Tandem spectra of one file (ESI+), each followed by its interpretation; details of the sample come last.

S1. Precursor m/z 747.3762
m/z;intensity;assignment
81.034;4.1;C5H5O+
81.070;2.6;C6H9+
85.029;5.0;C4H5O2+
93.071;2.6;C7H9+
95.049;2.8;C6H7O+
97.029;3.0;C5H5O2+
107.086;2.8;C8H11+
119.086;4.0;C9H11+
121.101;2.7;C9H13+
133.101;2.8;C10H13+
283.152;4.2;C13H24NaO5+
443.188;7.0;C19H32NaO10+
469.206;3.5;C21H34NaO10+
487.214;12.6;C21H36NaO11+
501.228;16.7;
703.352;4.1;
729.367;3.1;C34H58NaO15+
747.376;100.0;precursor
ID: Ion C34H60NaO16+, likely [M+Na]+ of C34H60O16; structure open. It comes off at 236 s.

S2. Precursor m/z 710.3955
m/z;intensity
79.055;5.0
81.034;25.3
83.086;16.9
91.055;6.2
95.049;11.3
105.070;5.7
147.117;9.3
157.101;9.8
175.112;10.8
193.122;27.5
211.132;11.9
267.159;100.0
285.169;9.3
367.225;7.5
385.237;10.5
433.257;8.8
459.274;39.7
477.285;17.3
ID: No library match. Formula: undetermined. Fragments with one fitting formula: 157.101 C12H13+, 147.117 C11H15+, 105.070 C8H9+, 95.049 C6H7O+, 91.055 C7H7+, 83.086 C6H11+, 81.034 C5H5O+, 79.055 C6H7+. It comes off at 236 s.

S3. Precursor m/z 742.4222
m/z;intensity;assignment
81.034;14.2;C5H5O+
83.050;12.0;C5H7O+
95.050;10.0;C6H7O+
107.086;9.1;C8H11+
109.065;7.4;C7H9O+
111.044;11.0;C6H7O2+
125.096;8.4;C8H13O+
193.122;12.4;C12H17O2+
219.138;10.4;C14H19O2+
259.154;8.6;C13H23O5+
267.159;53.3;C15H23O4+
349.216;6.8;C24H29O2+
367.226;18.0;C24H31O3+
385.237;31.8;C24H33O4+
403.248;8.4;C24H35O5+
441.264;10.1;
459.274;100.0;
477.284;50.2;
ID: Ion C34H64NO16+, likely [M+NH4]+ of C34H60O16; structure open. This ion alone may not settle the call. It comes off at 237 s.

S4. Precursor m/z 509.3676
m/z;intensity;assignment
81.070;86.6;C6H9+
83.086;37.6;C6H11+
95.086;100.0;C7H11+
97.102;27.1;C7H13+
107.086;14.4;C8H11+
109.101;73.5;C8H13+
111.117;30.0;C8H15+
123.117;67.1;C9H15+
125.133;27.5;C9H17+
137.132;49.2;C10H17+
149.132;47.5;C11H17+
151.148;23.7;C11H19+
163.148;16.8;C12H19+
165.163;13.8;C12H21+
167.143;22.7;C11H19O+
179.034;28.1;C9H7O4+
275.273;19.3;C20H35+
293.283;60.8;
ID: Best ion formula, uncertain: C26H53O9+. It comes off at 238 s.

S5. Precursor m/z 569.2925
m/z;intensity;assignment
107.086;1.2;
119.086;1.6;C9H11+
135.080;1.1;
163.075;10.7;C10H11O2+
167.070;1.2;
185.042;1.6;C6H10NaO5+
201.037;3.3;C6H10NaO6+
203.053;5.3;C6H12NaO6+
249.112;15.2;C14H17O4+
335.092;3.0;
358.083;1.3;
389.100;1.8;
389.230;6.0;C21H34NaO5+
391.245;31.2;C21H36NaO5+
405.225;1.7;C21H34NaO6+
407.240;15.1;C21H36NaO6+
423.236;1.5;C21H36NaO7+
569.292;100.0;precursor
ID: Ion C27H46NaO11+, likely [M+Na]+ of C27H46O11; structure open. It comes off at 239 s.

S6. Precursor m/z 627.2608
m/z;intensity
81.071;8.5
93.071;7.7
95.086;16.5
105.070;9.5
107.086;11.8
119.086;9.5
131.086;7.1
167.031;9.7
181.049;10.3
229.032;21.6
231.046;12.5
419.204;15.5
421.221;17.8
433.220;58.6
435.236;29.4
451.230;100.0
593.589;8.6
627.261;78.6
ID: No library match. Formula: undetermined. Mass differences fit C6H8O6 to 451.230. Fragments with one fitting formula: 131.086 C10H11+, 119.086 C9H11+, 105.070 C8H9+, 95.086 C7H11+, 93.071 C7H9+. It comes off at 239 s.

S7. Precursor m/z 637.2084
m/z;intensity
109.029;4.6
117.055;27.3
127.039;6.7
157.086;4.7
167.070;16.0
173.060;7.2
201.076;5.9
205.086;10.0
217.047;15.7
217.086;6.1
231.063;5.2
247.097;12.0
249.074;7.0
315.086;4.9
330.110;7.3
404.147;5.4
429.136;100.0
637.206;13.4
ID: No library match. Formula candidates: C28H38NaO15+ (100% of fragment height). Fragments with one fitting formula: 127.039 C6H7O3+, 117.055 C5H9O3+. It comes off at 239 s.

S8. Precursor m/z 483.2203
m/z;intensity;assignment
153.018;4.3;C7H5O4+
229.049;3.6;C13H9O4+
231.066;4.1;C13H11O4+
235.132;17.2;C14H19O3+
257.044;18.0;C14H9O5+
259.060;50.1;C14H11O5+
275.055;1.6;
285.039;32.3;
303.050;20.5;
321.166;2.4;C16H26NaO5+
483.220;100.0;precursor
ID: Best ion formula, uncertain: C22H36NaO10+. It comes off at 240 s.

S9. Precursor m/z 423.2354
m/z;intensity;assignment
95.086;3.3;C7H11+
107.086;3.1;C8H11+
109.102;3.5;C8H13+
119.085;3.6;C9H11+
135.116;3.0;C10H15+
145.101;2.9;C11H13+
173.133;3.5;C13H17+
187.148;4.3;C14H19+
201.037;26.7;C6H10NaO6+
201.163;3.6;C15H21+
203.053;21.2;C6H12NaO6+
245.188;5.7;C15H26NaO+
279.027;4.8;
307.021;9.3;
308.028;4.9;
339.180;3.5;C18H27O6+
405.094;36.3;
423.236;100.0;precursor
ID: Ion C21H36NaO7+, likely [M+Na]+ of C21H36O7; structure open. A better scan would help confirm this. It comes off at 242 s.

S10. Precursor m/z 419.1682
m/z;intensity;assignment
107.050;11.7;C7H7O+
159.080;7.8;C11H11O+
167.070;64.4;C9H11O3+
173.060;11.4;C11H9O2+
177.054;17.2;C10H9O3+
181.049;29.2;C9H9O4+
187.075;7.8;C12H11O2+
191.070;28.3;C11H11O3+
205.086;17.5;C12H13O3+
209.081;16.1;C11H13O4+
217.085;19.0;C13H13O3+
247.097;14.8;C14H15O4+
269.080;7.9;C16H13O4+
315.086;55.0;C17H15O6+
330.109;100.0;C18H18O6+•
343.118;9.1;C19H19O6+
351.122;8.6;C21H19O5+
383.149;14.7;C22H23O6+
ID: [M+H]+ of C22H26O8; probably syringaresinol, COc1cc(C2OCC3C(c4cc(OC)c(O)c(OC)c4)OCC23)cc(OC)c1O or a near isomer. It comes off at 243 s.
Chance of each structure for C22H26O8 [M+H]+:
  syringaresinol, COc1cc(C2OCC3C(c4cc(OC)c(O)c(OC)c4)OCC23)cc(OC)c1O: 32%
  not listed: 68%

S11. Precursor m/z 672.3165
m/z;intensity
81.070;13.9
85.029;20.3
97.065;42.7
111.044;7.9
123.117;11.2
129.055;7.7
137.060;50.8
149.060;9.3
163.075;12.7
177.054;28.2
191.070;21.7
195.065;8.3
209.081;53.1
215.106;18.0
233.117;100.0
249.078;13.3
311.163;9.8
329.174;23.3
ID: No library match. Formula candidates: C39H46NO9+ (100% of fragment height). Fragments with one fitting formula: 129.055 C6H9O3+, 123.117 C9H15+, 111.044 C6H7O2+, 97.065 C6H9O+, 85.029 C4H5O2+, 81.070 C6H9+. It comes off at 243 s.

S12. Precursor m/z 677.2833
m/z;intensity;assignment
110.097;5.4;C7H12N+
136.076;17.8;C8H10NO+
159.044;9.9;C10H7O2+
163.076;4.8;C10H11O2+
164.070;13.1;C9H10NO2+
191.070;38.4;C11H11O3+
209.080;76.6;C11H13O4+
260.247;4.7;
273.159;16.7;C16H21N2O2+
281.093;4.5;C16H13N2O3+
309.086;11.6;C17H13N2O4+
327.097;17.3;C17H15N2O5+
355.092;11.2;C18H15N2O6+
371.168;100.0;
387.117;8.6;
501.565;4.9;
597.252;15.4;
677.279;56.5;precursor
ID: Ion C35H41N4O10+, likely [M+H]+ of C35H40N4O10; structure open. A better scan would help confirm this. It comes off at 243 s.

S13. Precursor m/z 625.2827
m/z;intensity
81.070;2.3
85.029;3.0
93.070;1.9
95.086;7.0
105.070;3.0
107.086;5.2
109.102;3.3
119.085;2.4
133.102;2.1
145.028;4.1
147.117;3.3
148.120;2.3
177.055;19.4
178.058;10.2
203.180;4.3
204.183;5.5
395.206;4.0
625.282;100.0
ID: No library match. Formula: undetermined. Fragments with one fitting formula: 147.117 C11H15+, 133.102 C10H13+, 119.085 C9H11+, 109.102 C8H13+, 107.086 C8H11+, 105.070 C8H9+, 95.086 C7H11+, 93.070 C7H9+, 85.029 C4H5O2+, 81.070 C6H9+. It comes off at 243 s.

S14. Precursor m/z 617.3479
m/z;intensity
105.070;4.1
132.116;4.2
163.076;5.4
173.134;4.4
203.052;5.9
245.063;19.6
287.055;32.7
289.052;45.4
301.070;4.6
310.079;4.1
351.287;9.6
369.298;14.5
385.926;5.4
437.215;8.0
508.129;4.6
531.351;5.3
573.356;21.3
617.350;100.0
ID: Best ion formula, uncertain: C29H54NaO12+. It comes off at 244 s.

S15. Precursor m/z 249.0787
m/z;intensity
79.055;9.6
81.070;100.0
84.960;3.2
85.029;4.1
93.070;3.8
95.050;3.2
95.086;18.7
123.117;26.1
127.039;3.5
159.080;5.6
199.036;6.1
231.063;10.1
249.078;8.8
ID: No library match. Formula candidates: C10H17O5S+ (69% of fragment height). Fragments with one fitting formula: 123.117 C9H15+, 95.086 C7H11+, 81.070 C6H9+, 79.055 C6H7+. It comes off at 245 s.

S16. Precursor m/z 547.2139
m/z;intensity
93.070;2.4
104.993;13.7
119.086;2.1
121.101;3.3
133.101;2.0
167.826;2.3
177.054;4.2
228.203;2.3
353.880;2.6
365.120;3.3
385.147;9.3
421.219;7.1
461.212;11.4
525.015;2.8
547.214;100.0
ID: Best ion formula, uncertain: C26H36NaO11+. It comes off at 245 s.

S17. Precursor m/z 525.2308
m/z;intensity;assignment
81.071;10.6;C6H9+
95.086;10.8;C7H11+
99.081;4.9;C6H11O+
109.102;8.7;C8H13+
121.101;5.0;C9H13+
123.117;8.5;C9H15+
133.101;5.2;C10H13+
147.080;4.9;C10H11O+
163.075;24.8;C10H11O2+
167.071;7.3;C9H11O3+
195.064;6.0;C10H11O4+
239.152;5.0;
259.206;5.2;C18H27O+
266.219;7.5;
277.177;5.0;C15H26NaO3+
439.231;8.7;C21H36NaO8+
481.240;44.0;C23H38NaO9+
525.229;100.0;precursor
ID: Ion C24H38NaO11+, likely [M+Na]+ of C24H38O11; structure open. A better scan would help confirm this. It comes off at 247 s.

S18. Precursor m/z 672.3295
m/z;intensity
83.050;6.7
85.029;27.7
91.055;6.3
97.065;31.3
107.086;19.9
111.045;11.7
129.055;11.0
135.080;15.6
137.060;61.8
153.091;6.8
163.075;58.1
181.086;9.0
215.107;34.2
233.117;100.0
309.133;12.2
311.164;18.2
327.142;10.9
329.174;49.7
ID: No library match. Formula: undetermined. Fragments with one fitting formula: 153.091 C9H13O2+, 135.080 C9H11O+, 129.055 C6H9O3+, 111.045 C6H7O2+, 107.086 C8H11+, 97.065 C6H9O+, 91.055 C7H7+, 85.029 C4H5O2+, 83.050 C5H7O+. It comes off at 250 s.

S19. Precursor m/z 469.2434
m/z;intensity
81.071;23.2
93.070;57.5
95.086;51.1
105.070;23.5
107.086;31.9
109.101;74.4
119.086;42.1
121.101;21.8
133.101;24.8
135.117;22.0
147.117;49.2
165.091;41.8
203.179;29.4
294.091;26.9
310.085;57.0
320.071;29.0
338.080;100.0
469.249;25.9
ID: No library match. Formula: undetermined. Fragments with one fitting formula: 147.117 C11H15+, 135.117 C10H15+, 133.101 C10H13+, 121.101 C9H13+, 119.086 C9H11+, 109.101 C8H13+, 107.086 C8H11+, 105.070 C8H9+, 95.086 C7H11+, 93.070 C7H9+. It comes off at 251 s.

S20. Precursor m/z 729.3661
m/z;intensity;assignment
79.055;1.8;C6H7+
81.071;2.7;C6H9+
83.086;2.5;C6H11+
85.029;3.4;C4H5O2+
91.055;2.9;C7H7+
97.029;2.9;C5H5O2+
119.086;1.9;C9H11+
131.085;2.1;C10H11+
133.102;2.6;C10H13+
147.117;2.0;C11H15+
157.101;2.8;C12H13+
175.113;2.1;C12H15O+
193.122;1.8;C12H17O2+
283.153;3.5;C13H24NaO5+
339.178;1.9;C16H28NaO6+
469.204;16.7;C21H34NaO10+
501.229;17.6;C22H38NaO11+
729.366;100.0;precursor
ID: Best ion formula, uncertain: C34H58NaO15+. A better scan would help confirm this. It comes off at 252 s.

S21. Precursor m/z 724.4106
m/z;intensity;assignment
81.034;24.6;C5H5O+
83.086;14.4;C6H11+
91.055;5.9;C7H7+
95.050;13.0;C6H7O+
111.081;5.0;C7H11O+
129.070;5.1;C10H9+
147.117;6.8;C11H15+
157.101;7.9;C12H13+
175.111;10.6;C12H15O+
193.122;28.5;C12H17O2+
211.133;10.7;C12H19O3+
267.159;100.0;C15H23O4+
285.169;9.0;C15H25O5+
367.226;8.1;C24H31O3+
385.237;9.9;C24H33O4+
433.259;9.2;
459.273;43.0;
477.284;15.9;
ID: Best ion formula, uncertain: C34H62NO15+. This ion alone may not settle the call. It comes off at 252 s.

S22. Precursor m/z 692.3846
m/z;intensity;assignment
81.034;58.3;C5H5O+
83.086;41.0;C6H11+
91.055;17.3;C7H7+
95.049;33.3;C6H7O+
105.070;13.1;C8H9+
111.081;12.6;C7H11O+
119.086;14.1;C9H11+
131.085;12.3;C10H11+
147.117;19.4;C11H15+
157.101;25.8;C12H13+
175.112;29.1;C12H15O+
193.122;81.1;C12H17O2+
211.132;67.6;C12H19O3+
267.159;100.0;C15H23O4+
285.169;51.1;C15H25O5+
459.273;30.1;
477.284;16.5;
495.295;28.8;C27H43O8+
ID: Probably MGDG 24:4;O4, C33H54O14, as [M+NH4]+. It comes off at 252 s.

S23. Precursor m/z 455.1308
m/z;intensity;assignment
197.021;24.5;C10H6NaO3+
198.029;19.8;C10H7NaO3+•
199.036;13.0;C10H8NaO3+
229.047;100.0;C11H10NaO4+
230.054;3.5;
231.062;19.1;C11H12NaO4+
247.057;4.0;
345.073;4.4;
373.068;18.6;
377.099;11.6;C20H18NaO6+
405.094;24.9;
409.125;3.9;
423.104;16.6;C21H20NaO8+
437.120;31.1;C22H22NaO8+
455.131;13.9;precursor
ID: Best ion formula, uncertain: C22H24NaO9+. It comes off at 253 s.

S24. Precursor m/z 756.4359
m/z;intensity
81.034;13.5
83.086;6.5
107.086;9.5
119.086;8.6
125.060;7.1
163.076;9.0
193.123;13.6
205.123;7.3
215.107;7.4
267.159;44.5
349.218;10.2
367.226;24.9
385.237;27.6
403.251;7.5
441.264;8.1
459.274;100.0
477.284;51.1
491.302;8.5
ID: Best ion formula, uncertain: C33H67NNaO16+. This ion alone may not settle the call. It comes off at 254 s.

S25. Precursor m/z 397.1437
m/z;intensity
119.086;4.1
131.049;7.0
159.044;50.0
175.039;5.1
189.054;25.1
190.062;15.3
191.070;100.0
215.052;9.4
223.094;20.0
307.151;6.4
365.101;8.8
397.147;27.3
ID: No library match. Formula candidates: C21H26NaO4S+ (88% of fragment height). It comes off at 254 s.

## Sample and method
Sample origin: Stachytarpheta cayennensis
Instrument: Q Exactive
Preparation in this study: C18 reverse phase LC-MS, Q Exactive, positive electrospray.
Latitude and longitude as deposited: 21.62 N, 158.01 W
Method: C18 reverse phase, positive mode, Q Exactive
Extract: methanol-water (4:1)
Material: plant
Dataset: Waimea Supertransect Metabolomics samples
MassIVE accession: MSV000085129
